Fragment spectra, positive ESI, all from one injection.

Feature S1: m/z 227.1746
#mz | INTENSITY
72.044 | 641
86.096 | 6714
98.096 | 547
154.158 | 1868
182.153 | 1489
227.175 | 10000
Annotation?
Assigned ions: 182.153 C11H20NO+, 154.158 C10H20N+, 86.096 C5H12N+, 72.044 C3H6NO+. Likely formula C12H22N2O2 ([M+H]+, ion C12H23N2O2+). Observed at 5.7 min.
Ranked candidates: Cyclo(L-leucyl-leucyl), CC(C)CC1NC(=O)C(CC(C)C)NC1=O as [M+H]+ (0.22); Leucylleucine, CC(C)CC(N)C(=O)NC(CC(C)C)C(=O)O as [M+H-H2O]+ (0.06); something else (0.72)

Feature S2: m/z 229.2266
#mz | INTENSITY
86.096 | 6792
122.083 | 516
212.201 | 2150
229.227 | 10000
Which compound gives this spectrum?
Peaks explained: 212.201 C13H26NO+, 86.096 C5H12N+. [M+H]+ of C13H28N2O; a weak lead is N-(5-aminopentyl)octanamide, CCCCCCCC(=O)NCCCCCN or something close to it. This structure is predicted, not taken from a compound database. Observed at 6.0 min.
Ranked candidates for C13H28N2O [M+H]+: N-(5-aminopentyl)octanamide, CCCCCCCC(=O)NCCCCCN (in silico) (0.71); something else (0.29)

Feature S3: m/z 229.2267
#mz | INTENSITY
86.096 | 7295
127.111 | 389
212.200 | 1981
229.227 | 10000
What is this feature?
Fragments: 212.200 C13H26NO+, 127.111 C8H15O+, 86.096 C5H12N+. [M+H]+ of C13H28N2O; a weak lead is N-(5-aminopentyl)octanamide, CCCCCCCC(=O)NCCCCCN or something close to it. This structure is predicted, not taken from a compound database. Observed at 6.0 min.
Ranked candidates for C13H28N2O [M+H]+: N-(5-aminopentyl)octanamide, CCCCCCCC(=O)NCCCCCN (in silico) (0.72); something else (0.28)

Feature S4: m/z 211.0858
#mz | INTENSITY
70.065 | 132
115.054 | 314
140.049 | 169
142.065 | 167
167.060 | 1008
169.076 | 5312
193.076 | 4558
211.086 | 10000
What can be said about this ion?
Fragments: 193.076 C13H9N2+, 169.076 C11H9N2+, 167.060 C11H7N2+, 115.054 C9H7+. [M+H]+ of C13H10N2O, probably 1-acetyl beta carboline, CC(=O)c1nccc2c1[nH]c1ccccc12. Observed at 7.7 min.
Ranked candidates for C13H10N2O [M+H]+: 1-acetyl beta carboline, CC(=O)c1nccc2c1[nH]c1ccccc12 (0.74); 1-(3H-benzo[e]benzimidazol-2-yl)ethanone, CC(=O)c1nc2c(ccc3ccccc32)[nH]1 (0.05); something else (0.21)

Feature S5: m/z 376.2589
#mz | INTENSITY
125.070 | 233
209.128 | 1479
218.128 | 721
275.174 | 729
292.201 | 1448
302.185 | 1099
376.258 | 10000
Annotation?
Assigned ions: 302.185 C17H24N3O2+, 292.201 C16H26N3O2+, 209.128 C11H17N2O2+. Tentatively CC(C)(C)C(=O)Nc1cc(NC(=O)C(C)(C)C)cc(NC(=O)C(C)(C)C)c1 (C21H33N3O3, [M+H]+). Observed at 9.4 min.
Ranked candidates for C21H33N3O3 [M+H]+: CC(C)(C)C(=O)Nc1cc(NC(=O)C(C)(C)C)cc(NC(=O)C(C)(C)C)c1 (0.68); something else (0.32)

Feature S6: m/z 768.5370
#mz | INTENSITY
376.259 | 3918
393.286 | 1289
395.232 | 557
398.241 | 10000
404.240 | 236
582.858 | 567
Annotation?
Ion formula probably C42H70N7O6+. This ion alone may not settle the call. Observed at 9.5 min.

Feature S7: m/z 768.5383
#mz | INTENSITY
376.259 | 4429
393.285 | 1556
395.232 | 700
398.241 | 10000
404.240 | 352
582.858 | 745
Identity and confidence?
Ion formula probably C42H70N7O6+. This ion alone may not settle the call. Observed at 9.5 min.

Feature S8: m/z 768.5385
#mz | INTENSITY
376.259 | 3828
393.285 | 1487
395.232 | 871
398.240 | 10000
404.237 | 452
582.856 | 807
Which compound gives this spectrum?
Ion formula probably C42H70N7O6+. This ion alone may not settle the call. Observed at 9.6 min.

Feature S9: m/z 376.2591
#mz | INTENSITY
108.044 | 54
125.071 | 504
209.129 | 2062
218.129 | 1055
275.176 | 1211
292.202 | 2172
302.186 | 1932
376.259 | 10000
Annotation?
Peaks explained: 302.186 C17H24N3O2+, 292.202 C16H26N3O2+, 275.176 C16H23N2O2+, 218.129 C12H16N3O+, 209.129 C11H17N2O2+, 125.071 C6H9N2O+. Tentatively CC(C)(C)C(=O)Nc1cc(NC(=O)C(C)(C)C)cc(NC(=O)C(C)(C)C)c1 (C21H33N3O3, [M+H]+). Observed at 9.6 min.
Ranked candidates for C21H33N3O3 [M+H]+: CC(C)(C)C(=O)Nc1cc(NC(=O)C(C)(C)C)cc(NC(=O)C(C)(C)C)c1 (0.68); something else (0.32)

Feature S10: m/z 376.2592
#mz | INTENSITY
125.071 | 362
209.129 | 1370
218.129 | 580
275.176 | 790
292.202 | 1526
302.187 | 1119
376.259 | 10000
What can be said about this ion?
Fragments: 302.187 C17H24N3O2+, 292.202 C16H26N3O2+, 209.129 C11H17N2O2+. Tentatively CC(C)(C)C(=O)Nc1cc(NC(=O)C(C)(C)C)cc(NC(=O)C(C)(C)C)c1 (C21H33N3O3, [M+H]+). Class: Benzene and substituted derivatives. Observed at 9.6 min.
Ranked candidates for C21H33N3O3 [M+H]+: CC(C)(C)C(=O)Nc1cc(NC(=O)C(C)(C)C)cc(NC(=O)C(C)(C)C)c1 (0.68); something else (0.32)

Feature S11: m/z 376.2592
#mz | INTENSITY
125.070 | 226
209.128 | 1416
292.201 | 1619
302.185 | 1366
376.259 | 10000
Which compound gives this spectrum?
[M+H]+ of C21H33N3O3, probably CC(C)(C)C(=O)Nc1cc(NC(=O)C(C)(C)C)cc(NC(=O)C(C)(C)C)c1. Observed at 9.7 min.
Ranked candidates for C21H33N3O3 [M+H]+: CC(C)(C)C(=O)Nc1cc(NC(=O)C(C)(C)C)cc(NC(=O)C(C)(C)C)c1 (0.72); something else (0.28)

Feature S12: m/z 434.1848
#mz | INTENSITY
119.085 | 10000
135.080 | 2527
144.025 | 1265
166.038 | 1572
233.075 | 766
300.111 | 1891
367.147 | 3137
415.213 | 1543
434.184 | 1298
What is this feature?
No annotation. Observed at 10.2 min.

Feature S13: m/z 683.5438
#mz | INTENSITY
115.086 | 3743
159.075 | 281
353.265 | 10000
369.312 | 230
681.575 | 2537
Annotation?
Ion formula probably C38H76NaO8+. This scan alone may not settle the call. Observed at 14.8 min.

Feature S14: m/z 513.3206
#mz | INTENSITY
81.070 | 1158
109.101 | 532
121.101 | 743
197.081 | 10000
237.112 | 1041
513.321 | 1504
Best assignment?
Tentative formulas, best first: C31H45O6+, score 0.24. Observed at 14.9 min.

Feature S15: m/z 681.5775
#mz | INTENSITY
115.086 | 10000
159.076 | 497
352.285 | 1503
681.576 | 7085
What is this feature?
Assigned ions: 352.285 C21H38NO3+, 159.076 C6H11N2O3+, 115.086 C5H11N2O+. [M+H]+ of C40H76N2O6; a weak lead is CCCCCCCCCCCCCC(CC(=O)NC(CCCN)C(=O)O)OC(=O)CC(O)CCCCCCCC1CC1CCCCCC or something close to it. Observed at 15.4 min.
Ranked candidates for C40H76N2O6 [M+H]+: CCCCCCCCCCCCCC(CC(=O)NC(CCCN)C(=O)O)OC(=O)C(O)CCCCCCCCC1CC1CCCCCC (0.30); CCCCCCCCCCCCCC(CC(=O)NC(CCCN)C(=O)O)OC(=O)CC(O)CCCCCCCC1CC1CCCCCC (0.24); something else (0.46)

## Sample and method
Organism: Burkholderia cenocepacia
Acquired on: impact II
Medium: LB
Time: 48 h
Treatment: untreated control
Extract: ethyl acetate
Strain: K562
Project: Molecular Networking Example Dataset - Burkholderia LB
